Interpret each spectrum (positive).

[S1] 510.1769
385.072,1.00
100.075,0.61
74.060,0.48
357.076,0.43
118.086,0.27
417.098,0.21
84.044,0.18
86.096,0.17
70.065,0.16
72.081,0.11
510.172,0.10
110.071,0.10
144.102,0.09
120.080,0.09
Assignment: Small ions: 118.086 C5H12NO2+, 100.075 C5H10NO+, 74.060 C3H8NO+. It comes off at 292 s.

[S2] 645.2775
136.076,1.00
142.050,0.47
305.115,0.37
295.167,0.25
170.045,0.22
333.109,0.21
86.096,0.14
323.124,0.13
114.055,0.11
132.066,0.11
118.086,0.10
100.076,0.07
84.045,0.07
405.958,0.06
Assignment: Small ions: 170.045 C7H8NO4+, 142.050 C6H8NO3+, 136.076 C8H10NO+. Often a marker: 136.076 (tyrosine immonium); isomers are possible. It comes off at 292 s.

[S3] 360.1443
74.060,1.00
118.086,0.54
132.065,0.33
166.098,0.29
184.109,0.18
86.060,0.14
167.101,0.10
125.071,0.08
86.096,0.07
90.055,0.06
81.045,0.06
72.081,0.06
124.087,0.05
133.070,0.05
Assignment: Best ion formula, uncertain: C19H22NO6+. The call may need more than this one scan. It comes off at 293 s.

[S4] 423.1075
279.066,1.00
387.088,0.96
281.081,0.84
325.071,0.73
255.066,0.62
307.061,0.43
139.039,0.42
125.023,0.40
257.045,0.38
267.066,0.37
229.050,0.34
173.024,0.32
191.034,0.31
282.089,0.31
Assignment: Mass differences fit C2H8NO4P to 282.089. Small ions: 139.039 C7H7O3+, 125.023 C6H5O3+. It comes off at 293 s.

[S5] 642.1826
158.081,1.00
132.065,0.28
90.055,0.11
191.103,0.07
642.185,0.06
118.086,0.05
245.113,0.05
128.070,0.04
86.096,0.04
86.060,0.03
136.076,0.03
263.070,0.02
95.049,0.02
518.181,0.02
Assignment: Small ions: 158.081 C7H12NO3+, 132.065 C5H10NO3+, 90.055 C3H8NO2+. It comes off at 292 s.

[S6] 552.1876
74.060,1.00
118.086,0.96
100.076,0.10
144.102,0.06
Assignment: Formula candidates: C29H30NO10+ (96% of fragment height). Small ions: 118.086 C5H12NO2+, 100.076 C5H10NO+, 74.060 C3H8NO+. It comes off at 291 s.

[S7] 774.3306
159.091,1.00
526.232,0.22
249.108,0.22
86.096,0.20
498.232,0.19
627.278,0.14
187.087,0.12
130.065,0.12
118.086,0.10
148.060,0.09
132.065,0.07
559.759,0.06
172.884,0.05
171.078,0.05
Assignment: Small ions: 159.091 C10H11N2+, 130.065 C9H8N+, 86.096 C5H12N+. Often a marker: 159.091 (tryptophan immonium), 86.096 (leucine or isoleucine immonium); isomers are possible. It comes off at 294 s.

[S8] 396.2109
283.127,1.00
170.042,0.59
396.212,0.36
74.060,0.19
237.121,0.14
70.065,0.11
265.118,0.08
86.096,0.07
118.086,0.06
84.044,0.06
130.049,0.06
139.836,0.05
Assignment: Best ion formula, uncertain: C17H31N3NaO6+. It comes off at 293 s.

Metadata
Organism: Amycolatopsis japonicum
Acquired on: Orbitrap ID-X
Preparation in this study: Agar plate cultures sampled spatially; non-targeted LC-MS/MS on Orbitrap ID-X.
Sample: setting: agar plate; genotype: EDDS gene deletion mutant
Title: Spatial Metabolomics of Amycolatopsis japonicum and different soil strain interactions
